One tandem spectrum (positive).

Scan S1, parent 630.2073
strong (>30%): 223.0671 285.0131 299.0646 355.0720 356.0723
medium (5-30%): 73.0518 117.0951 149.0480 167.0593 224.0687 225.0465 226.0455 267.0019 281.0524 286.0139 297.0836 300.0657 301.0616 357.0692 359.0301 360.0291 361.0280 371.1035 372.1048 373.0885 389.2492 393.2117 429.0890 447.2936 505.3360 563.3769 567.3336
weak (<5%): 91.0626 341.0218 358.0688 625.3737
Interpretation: Likely siloxane background ion. Confidence 0.95. RT = 9.1 min

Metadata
Source: Mus musculus
Instrument: impact
Study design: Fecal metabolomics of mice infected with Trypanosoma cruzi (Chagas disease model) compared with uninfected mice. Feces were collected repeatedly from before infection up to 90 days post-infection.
Method: LC-MS C18 positive ESI, maXis Impact
Material: feces
Infection phase: post
Latitude and longitude as deposited: 32.84 N, 117.26 W
Health: Chagas disease (infected)
Time: day 90 post-infection
Treatment: Trypanosoma cruzi infection (CL+Luc)
Extract: 50% methanol
Tags: Chagas, fecal, Trypanosoma cruzi
Accession: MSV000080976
